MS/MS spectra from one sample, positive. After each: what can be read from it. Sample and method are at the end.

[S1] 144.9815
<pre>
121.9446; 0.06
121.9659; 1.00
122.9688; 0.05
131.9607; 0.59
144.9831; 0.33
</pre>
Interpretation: Likely inorganic or metal-containing ion. Elutes at 592 s.

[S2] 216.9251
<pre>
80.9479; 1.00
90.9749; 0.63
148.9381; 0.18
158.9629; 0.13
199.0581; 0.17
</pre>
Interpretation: Probably not a sample metabolite as such: salt cluster ion, C2O2ClF3Na3+. Elutes at 609 s.

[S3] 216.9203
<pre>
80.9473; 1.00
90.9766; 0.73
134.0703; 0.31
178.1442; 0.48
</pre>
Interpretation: Likely inorganic or metal-containing ion. This scan alone may not settle the call. Elutes at 594 s.

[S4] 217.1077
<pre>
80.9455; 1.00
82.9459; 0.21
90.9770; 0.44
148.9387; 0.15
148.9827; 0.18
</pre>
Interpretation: Likely inorganic or metal-containing ion. Elutes at 593 s.

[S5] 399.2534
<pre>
80.9474; 0.08
83.0852; 0.12 C6H11+
98.9836; 0.03
101.0965; 0.11 C6H13O+ from *CCOCCCC
102.0987; 0.05
124.9979; 0.03
135.0022; 0.03
198.8633; 0.03
199.0722; 0.86 C6H16O5P+
200.0534; 0.03
219.0004; 0.04
227.0711; 0.03
243.1001; 0.06 C8H20O6P+
261.0135; 0.03
261.7567; 0.06
299.1612; 0.95 C12H28O6P+ from *OP(=O)(OCCOCCCC)OCCOCCCC
300.1593; 0.12
334.9807; 0.03
354.8553; 0.04
355.9803; 0.03
397.0036; 0.03
399.2514; 1.00 C18H40O7P+ (precursor)
</pre>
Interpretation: [M+H]+ of C18H39O7P, probably Tri(butoxyethyl)phosphate, CCCCOCCOP(=O)(OCCOCCCC)OCCOCCCC. Likely class: Organic phosphoric acids and derivatives. This scan alone may not settle the call. Elutes at 600 s.
Candidates for C18H39O7P [M+H]+, with the chance of each: Tri(butoxyethyl)phosphate, CCCCOCCOP(=O)(OCCOCCCC)OCCOCCCC: 0.85; tris[2-(2-methylpropoxy)ethyl] phosphate, CC(C)COCCOP(=O)(OCCOCC(C)C)OCCOCC(C)C: 0.03; none of these: 0.12

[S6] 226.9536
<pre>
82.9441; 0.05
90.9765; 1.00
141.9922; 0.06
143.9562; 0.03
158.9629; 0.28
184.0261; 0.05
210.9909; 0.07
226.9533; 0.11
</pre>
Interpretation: Probably not a sample metabolite as such: salt cluster ion, C3HO4F3Na3+. This scan alone may not settle the call. Elutes at 616 s.

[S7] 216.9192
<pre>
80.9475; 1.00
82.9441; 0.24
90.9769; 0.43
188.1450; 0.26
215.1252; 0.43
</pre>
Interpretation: Likely inorganic or metal-containing ion. Elutes at 596 s.

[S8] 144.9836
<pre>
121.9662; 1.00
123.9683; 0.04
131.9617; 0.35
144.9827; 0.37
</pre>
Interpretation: Ion formula probably C5H2N2NaS+. This scan alone may not settle the call. Much of the strong signal is not assigned to this ion. Elutes at 606 s.

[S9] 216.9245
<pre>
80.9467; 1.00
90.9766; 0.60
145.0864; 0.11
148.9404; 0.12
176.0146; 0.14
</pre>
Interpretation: Probably not a sample metabolite as such: salt cluster ion, C2H2O4ClNa4+. Elutes at 604 s.

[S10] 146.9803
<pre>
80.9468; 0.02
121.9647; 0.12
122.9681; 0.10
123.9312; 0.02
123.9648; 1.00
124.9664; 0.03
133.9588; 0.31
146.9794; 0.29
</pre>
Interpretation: Likely inorganic or metal-containing ion. Elutes at 608 s.

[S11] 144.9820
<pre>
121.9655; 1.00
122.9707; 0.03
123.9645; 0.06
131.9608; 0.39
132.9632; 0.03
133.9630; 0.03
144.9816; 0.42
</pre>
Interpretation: Likely inorganic or metal-containing ion. Elutes at 613 s.

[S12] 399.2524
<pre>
98.9829; 0.08 H4O4P+
101.0975; 0.34
117.0566; 0.03
143.0124; 0.05
148.9378; 0.05
174.0157; 0.03
184.8918; 0.03
187.0350; 0.03
191.9027; 0.03
199.0731; 0.94 C6H16O5P+
200.0716; 0.06
216.9210; 0.04
222.9353; 0.04
243.0909; 0.04
273.1529; 0.04
283.2614; 0.05
289.1326; 0.03
299.1613; 1.00 C12H28O6P+ from *OP(=O)(OCCOCCCC)OCCOCCCC
300.1656; 0.15
301.1718; 0.09
310.6696; 0.04
399.2477; 0.83 C18H40O7P+ (precursor)
</pre>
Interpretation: [M+H]+ of C18H39O7P, probably Tri(butoxyethyl)phosphate, CCCCOCCOP(=O)(OCCOCCCC)OCCOCCCC. Likely class: Organic phosphoric acids and derivatives. This scan alone may not settle the call. Elutes at 597 s.
Candidates for C18H39O7P [M+H]+, with the chance of each: Tri(butoxyethyl)phosphate, CCCCOCCOP(=O)(OCCOCCCC)OCCOCCCC: 0.88; none of these: 0.12

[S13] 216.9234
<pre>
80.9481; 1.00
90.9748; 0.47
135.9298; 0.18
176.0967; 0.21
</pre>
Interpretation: Likely inorganic or metal-containing ion. Elutes at 600 s.

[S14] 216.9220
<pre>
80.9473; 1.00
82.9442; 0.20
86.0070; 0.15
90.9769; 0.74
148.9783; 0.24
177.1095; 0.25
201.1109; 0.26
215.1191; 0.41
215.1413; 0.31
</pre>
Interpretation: Likely inorganic or metal-containing ion. Elutes at 596 s.

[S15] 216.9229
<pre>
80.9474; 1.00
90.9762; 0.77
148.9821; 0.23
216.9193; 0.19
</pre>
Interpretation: Likely inorganic or metal-containing ion. Elutes at 602 s.

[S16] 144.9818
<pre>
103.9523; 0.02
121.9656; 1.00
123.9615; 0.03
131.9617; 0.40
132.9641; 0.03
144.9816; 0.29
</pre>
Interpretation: Likely inorganic or metal-containing ion. Elutes at 615 s.

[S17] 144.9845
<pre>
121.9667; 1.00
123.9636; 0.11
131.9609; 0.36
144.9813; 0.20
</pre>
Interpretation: Likely inorganic or metal-containing ion. This scan alone may not settle the call. Elutes at 589 s.

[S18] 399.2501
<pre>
83.0851; 0.11 C6H11+
101.0948; 0.54
102.0981; 0.07
115.9596; 0.03
135.0045; 0.08
143.0118; 0.10
144.0085; 0.03
166.1640; 0.04
167.1727; 0.03
168.0739; 0.04
191.1058; 0.03
199.0732; 0.78 C6H16O5P+
243.0963; 0.14
299.1615; 1.00 C12H28O6P+
299.2617; 0.03
300.1660; 0.20
309.1783; 0.04
310.3098; 0.03
311.2869; 0.06
380.3113; 0.03
397.3286; 0.04
399.2513; 0.95 C18H40O7P+ (precursor)
</pre>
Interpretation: [M+H]+ of C18H39O7P; probably Tri(butoxyethyl)phosphate, CCCCOCCOP(=O)(OCCOCCCC)OCCOCCCC or a near isomer. This scan alone may not settle the call. Elutes at 599 s.
Candidates for C18H39O7P [M+H]+, with the chance of each: Tri(butoxyethyl)phosphate, CCCCOCCOP(=O)(OCCOCCCC)OCCOCCCC: 0.37; tris[1-(2-methylpropoxy)ethyl] phosphate, CC(C)COC(C)OP(=O)(OC(C)OCC(C)C)OC(C)OCC(C)C: 0.14; tris(1-propoxypropyl) phosphate, CCCOC(CC)OP(=O)(OC(CC)OCCC)OC(CC)OCCC: 0.05; none of these: 0.44

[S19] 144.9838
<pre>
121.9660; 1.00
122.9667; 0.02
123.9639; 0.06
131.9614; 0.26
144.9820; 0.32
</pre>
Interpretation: Likely inorganic or metal-containing ion. Elutes at 616 s.

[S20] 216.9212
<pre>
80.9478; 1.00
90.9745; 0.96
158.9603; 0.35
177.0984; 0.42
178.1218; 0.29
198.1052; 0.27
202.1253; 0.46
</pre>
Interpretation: Probably not a sample metabolite as such: salt cluster ion, C2H2O4ClNa4+. This scan alone may not settle the call. Elutes at 587 s.

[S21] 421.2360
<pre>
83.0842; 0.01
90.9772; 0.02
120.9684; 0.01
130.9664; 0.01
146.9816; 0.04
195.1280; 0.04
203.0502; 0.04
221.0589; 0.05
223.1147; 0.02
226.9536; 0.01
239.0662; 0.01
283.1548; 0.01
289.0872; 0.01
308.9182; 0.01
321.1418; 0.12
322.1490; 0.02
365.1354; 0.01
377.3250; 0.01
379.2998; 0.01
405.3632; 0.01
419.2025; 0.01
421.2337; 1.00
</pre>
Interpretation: No annotation. Elutes at 613 s.

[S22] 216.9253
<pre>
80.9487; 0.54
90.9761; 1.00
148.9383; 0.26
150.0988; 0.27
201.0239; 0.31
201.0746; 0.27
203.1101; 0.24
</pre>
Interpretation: Likely inorganic or metal-containing ion. This scan alone may not settle the call. Elutes at 589 s.

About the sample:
Instrument: maXis
Study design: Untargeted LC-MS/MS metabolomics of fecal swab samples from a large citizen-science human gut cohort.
Run type: blank
Study: AmericanGut3K dataset
